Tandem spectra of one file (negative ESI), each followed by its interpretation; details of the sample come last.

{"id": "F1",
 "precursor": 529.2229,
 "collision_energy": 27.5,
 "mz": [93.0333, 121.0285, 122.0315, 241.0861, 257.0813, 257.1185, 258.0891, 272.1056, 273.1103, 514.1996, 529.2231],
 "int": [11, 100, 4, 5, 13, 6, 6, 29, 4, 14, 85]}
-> Tentative composition C32H33O7-.
Assigned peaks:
  121.0285: C7H5O2-
  241.0861: C15H13O3-
  257.0813: C15H13O4-
  257.1185: C16H17O3-
  272.1056: C16H16O4-•
  514.1996: C31H30O7-•
  529.2231: C32H33O7- (precursor)

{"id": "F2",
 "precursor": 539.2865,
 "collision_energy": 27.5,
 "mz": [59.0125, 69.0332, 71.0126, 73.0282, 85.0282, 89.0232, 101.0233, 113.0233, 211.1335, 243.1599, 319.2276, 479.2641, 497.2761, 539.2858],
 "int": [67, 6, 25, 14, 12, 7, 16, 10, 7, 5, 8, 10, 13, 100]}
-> Mass differences fit C2H2O to 497.2761. Formula candidates: C29H39N4O6- (97% of fragment height).

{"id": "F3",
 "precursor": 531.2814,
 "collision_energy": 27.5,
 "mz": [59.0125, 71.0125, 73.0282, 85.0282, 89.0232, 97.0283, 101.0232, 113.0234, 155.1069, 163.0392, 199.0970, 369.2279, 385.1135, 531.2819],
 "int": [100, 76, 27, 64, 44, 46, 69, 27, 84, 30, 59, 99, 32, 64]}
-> Mass differences fit C6H10O5 to 369.2279. Formula candidates: C27H39N4O7- (95% of fragment height).

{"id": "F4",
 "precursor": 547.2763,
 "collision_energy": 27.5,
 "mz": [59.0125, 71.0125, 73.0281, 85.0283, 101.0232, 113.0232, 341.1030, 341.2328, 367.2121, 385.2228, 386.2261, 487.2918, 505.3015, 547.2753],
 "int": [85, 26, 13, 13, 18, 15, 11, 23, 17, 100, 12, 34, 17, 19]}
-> Ion C26H43O12-, likely [M-H]- of C26H44O12; structure open.

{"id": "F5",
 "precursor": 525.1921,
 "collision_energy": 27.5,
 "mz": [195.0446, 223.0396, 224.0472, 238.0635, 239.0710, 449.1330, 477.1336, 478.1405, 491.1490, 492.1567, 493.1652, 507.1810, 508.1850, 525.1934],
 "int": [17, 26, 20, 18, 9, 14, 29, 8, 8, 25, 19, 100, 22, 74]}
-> Tentative composition C32H29O7-.
Assigned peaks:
  195.0446: C13H7O2-
  224.0472: C14H8O3-•
  238.0635: C15H10O3-•
  239.0710: C15H11O3-
  477.1336: C30H21O6-
  491.1490: C31H23O6-
  492.1567: C31H24O6-•
  493.1652: C31H25O6-
  507.1810: C32H27O6-
  525.1934: C32H29O7- (precursor)

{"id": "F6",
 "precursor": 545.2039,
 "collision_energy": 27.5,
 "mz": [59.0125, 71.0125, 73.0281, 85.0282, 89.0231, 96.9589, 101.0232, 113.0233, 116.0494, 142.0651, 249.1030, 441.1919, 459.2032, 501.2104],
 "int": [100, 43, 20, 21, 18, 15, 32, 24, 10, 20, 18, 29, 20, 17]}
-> Tentative composition C29H29N4O7-.
Assigned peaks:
  113.0233: C3H3N3O2-•
  249.1030: C16H13N2O-
  459.2032: C26H27N4O4-

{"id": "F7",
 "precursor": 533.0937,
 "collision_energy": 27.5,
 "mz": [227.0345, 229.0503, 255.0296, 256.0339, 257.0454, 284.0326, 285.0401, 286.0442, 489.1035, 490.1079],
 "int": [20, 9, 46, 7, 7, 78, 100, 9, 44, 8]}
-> [M-H]- of C24H22O14; a weak lead is UNII-Y21Y84KXUM, O=C(O)CC(=O)OCC1OC(Oc2c(-c3ccc(O)cc3)oc3cc(O)cc(O)c3c2=O)C(O)C(O)C1O or something close to it.
Candidates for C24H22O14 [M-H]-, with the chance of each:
  0.35 UNII-Y21Y84KXUM, O=C(O)CC(=O)OCC1OC(Oc2c(-c3ccc(O)cc3)oc3cc(O)cc(O)c3c2=O)C(O)C(O)C1O
  0.08 O=C(O)CC(=O)OC1C(CO)OC(Oc2c(-c3ccc(O)cc3)oc3cc(O)cc(O)c3c2=O)C(O)C1O
  0.07 O=C(O)CC(=O)OC1C(O)C(CO)OC(Oc2c(-c3ccc(O)cc3)oc3cc(O)cc(O)c3c2=O)C1O
  0.50 other
Assigned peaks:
  227.0345: C13H7O4-
  229.0503: C13H9O4-
  257.0454: C14H9O5-
  284.0326: C15H8O6-•
  285.0401: C15H9O6-
  489.1035: C23H21O12-

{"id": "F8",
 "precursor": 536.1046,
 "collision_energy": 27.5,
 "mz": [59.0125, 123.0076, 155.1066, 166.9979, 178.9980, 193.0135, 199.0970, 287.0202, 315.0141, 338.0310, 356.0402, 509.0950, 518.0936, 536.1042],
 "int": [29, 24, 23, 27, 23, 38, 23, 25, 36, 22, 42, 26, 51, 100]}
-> Mass differences fit H2O to 518.0936, HCN to 509.0950, C6H12O6 to 356.0402.

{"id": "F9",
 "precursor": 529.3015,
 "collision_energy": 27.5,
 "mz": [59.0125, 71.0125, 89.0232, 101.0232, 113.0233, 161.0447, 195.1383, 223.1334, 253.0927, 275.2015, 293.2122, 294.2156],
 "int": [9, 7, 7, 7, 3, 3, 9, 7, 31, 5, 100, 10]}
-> A weak lead: MGMG 18:3;O, C27H46O10, [M-H]-.
Assigned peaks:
  195.1383: C12H19O2-
  223.1334: C13H19O3-
  253.0927: C9H17O8-
  275.2015: C18H27O2-
  293.2122: C18H29O3-

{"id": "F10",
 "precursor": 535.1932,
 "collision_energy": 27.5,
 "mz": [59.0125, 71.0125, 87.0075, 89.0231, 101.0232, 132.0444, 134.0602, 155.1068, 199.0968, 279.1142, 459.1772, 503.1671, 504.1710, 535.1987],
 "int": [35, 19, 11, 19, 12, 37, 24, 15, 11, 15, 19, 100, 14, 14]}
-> Mass differences fit CH4O to 503.1671.

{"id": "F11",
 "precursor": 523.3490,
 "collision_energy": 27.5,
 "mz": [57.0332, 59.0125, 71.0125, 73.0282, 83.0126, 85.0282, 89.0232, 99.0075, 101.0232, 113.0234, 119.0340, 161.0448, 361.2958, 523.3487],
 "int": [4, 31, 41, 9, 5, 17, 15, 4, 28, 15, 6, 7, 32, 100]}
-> Mass differences fit C6H10O5 to 361.2958. Formula candidates: C27H47N4O6- (94% of fragment height).

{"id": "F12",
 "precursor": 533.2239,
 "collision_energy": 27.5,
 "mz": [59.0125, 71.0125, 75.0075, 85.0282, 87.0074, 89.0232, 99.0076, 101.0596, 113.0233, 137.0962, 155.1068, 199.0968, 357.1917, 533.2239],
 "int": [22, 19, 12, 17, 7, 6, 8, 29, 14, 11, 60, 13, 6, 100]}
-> Formula candidates: C25H33N4O9- (94% of fragment height).

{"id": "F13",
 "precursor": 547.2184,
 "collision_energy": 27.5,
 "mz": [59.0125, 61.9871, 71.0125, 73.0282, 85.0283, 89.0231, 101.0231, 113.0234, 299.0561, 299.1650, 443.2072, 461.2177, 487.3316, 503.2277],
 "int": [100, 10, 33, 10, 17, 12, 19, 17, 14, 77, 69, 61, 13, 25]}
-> Tentative composition C29H31N4O7-.
Assigned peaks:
  299.1650: C19H23O3-
  461.2177: C26H29N4O4-
  503.2277: C28H31N4O5-

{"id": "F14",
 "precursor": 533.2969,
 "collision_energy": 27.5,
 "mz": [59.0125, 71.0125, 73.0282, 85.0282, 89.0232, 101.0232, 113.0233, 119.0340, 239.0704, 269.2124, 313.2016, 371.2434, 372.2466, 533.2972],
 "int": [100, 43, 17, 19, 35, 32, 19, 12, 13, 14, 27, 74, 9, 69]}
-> Mass differences fit C6H10O5 to 371.2434. Formula candidates: C27H41N4O7- (97% of fragment height).

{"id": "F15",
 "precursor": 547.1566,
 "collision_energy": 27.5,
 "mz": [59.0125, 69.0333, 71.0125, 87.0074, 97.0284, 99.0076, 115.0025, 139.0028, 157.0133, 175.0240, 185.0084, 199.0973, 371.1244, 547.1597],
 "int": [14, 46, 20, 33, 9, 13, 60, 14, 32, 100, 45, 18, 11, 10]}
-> Mass differences fit C6H8O6 to 371.1244. Formula candidates: C17H33N4O12P2- (100% of fragment height).

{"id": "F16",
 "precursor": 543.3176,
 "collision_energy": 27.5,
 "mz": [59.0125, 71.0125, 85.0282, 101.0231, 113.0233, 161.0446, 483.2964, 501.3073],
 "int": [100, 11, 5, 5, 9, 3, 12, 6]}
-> Mass differences fit C2H4O2 to 483.2964. Formula candidates: C29H43N4O6- (91% of fragment height).

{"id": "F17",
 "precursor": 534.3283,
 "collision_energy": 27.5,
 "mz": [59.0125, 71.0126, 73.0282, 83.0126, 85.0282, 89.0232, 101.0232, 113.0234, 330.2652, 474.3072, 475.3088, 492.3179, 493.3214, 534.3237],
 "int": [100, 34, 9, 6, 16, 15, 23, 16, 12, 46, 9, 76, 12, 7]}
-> Mass differences fit C2H2O to 492.3179, C2H4O2 to 474.3072.

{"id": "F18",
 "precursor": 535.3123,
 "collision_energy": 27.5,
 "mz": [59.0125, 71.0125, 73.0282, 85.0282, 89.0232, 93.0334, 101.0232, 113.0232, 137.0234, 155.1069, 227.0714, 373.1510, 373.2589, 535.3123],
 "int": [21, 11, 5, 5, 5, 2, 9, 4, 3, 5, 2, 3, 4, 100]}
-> Mass differences fit C6H10O5 to 373.2589. Formula candidates: C27H43N4O7- (95% of fragment height).

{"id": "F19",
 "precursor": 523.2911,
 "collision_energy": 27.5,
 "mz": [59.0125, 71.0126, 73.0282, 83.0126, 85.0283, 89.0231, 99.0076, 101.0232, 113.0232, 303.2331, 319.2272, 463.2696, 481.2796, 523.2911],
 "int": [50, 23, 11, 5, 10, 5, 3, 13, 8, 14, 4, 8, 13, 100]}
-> Mass differences fit C2H2O to 481.2796, C2H4O2 to 463.2696.

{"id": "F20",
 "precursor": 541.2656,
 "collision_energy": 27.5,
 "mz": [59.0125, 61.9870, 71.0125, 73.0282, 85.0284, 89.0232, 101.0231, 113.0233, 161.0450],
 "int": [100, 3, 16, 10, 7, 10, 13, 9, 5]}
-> Formula candidates: C28H37N4O7- (90% of fragment height).

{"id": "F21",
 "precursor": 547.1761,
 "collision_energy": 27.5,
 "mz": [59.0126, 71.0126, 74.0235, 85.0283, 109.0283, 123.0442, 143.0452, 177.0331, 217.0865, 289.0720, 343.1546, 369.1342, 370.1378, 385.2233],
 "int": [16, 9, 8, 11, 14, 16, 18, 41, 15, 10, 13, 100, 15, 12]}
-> No confident match or formula.

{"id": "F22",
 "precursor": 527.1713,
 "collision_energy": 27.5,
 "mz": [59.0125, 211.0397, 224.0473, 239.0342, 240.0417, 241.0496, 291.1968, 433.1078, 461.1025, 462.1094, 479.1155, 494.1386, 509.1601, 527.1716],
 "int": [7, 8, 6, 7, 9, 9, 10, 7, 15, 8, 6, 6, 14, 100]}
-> Tentative composition C31H27O8-.
Assigned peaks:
  211.0397: C13H7O3-
  224.0473: C14H8O3-•
  240.0417: C14H8O4-•
  241.0496: C14H9O4-
  433.1078: C28H17O5-
  461.1025: C29H17O6-
  462.1094: C29H18O6-•
  494.1386: C30H22O7-•
  509.1601: C31H25O7-
  527.1716: C31H27O8- (precursor)

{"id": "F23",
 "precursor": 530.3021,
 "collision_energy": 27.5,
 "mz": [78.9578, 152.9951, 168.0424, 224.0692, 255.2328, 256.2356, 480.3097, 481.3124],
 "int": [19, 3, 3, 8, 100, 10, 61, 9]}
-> Probably LPC 16:0, C24H50NO7P, as [M+Cl]-.
Assigned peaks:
  255.2328: C16H31O2-

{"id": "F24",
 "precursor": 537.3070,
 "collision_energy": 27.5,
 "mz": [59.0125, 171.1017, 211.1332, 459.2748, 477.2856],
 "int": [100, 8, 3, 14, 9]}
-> Formula candidates: C30H41N4O5- (83% of fragment height).

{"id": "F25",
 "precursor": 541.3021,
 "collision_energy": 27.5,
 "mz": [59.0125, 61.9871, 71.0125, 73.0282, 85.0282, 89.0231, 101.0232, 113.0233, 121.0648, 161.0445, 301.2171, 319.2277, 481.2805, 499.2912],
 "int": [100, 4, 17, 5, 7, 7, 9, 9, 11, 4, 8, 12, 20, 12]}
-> Mass differences fit C2H2O to 499.2912, C2H4O2 to 481.2805. Formula candidates: C29H41N4O6- (94% of fragment height).

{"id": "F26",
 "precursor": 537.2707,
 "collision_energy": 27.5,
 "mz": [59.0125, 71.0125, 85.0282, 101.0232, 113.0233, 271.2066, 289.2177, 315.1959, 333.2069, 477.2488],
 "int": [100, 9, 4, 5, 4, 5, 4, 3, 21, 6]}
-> Tentative composition C28H41O10-. The call may need more than this one scan.

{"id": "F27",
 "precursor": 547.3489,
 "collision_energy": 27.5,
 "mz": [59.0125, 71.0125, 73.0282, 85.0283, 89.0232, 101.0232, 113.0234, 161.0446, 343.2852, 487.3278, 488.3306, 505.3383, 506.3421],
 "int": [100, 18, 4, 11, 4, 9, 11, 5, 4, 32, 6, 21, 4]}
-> Mass differences fit C2H2O to 505.3383, C2H4O2 to 487.3278. Formula candidates: C29H47N4O6- (90% of fragment height).

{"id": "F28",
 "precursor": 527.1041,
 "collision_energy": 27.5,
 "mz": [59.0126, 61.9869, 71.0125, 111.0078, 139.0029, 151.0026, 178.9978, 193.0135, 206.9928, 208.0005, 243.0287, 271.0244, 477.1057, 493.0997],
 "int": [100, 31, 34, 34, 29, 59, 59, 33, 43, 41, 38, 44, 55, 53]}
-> Composition C22H23O15-; not identified further.
Assigned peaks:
  111.0078: C5H3O3-
  193.0135: C9H5O5-

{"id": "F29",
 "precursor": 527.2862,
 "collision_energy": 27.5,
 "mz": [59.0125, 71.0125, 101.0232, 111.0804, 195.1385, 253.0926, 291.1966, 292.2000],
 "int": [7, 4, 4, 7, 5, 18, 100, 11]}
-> Ion C27H43O10-, likely [M-H]- of C27H44O10; structure open.
Assigned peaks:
  195.1385: C12H19O2-
  253.0926: C9H17O8-
  291.1966: C18H27O3-

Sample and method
Species named by the depositors: Dioscorea bulbifera
Instrument: Q Exactive
Title: Reference metabolome of Dioscorea bulbifera, several tissues, redundant spectra removed
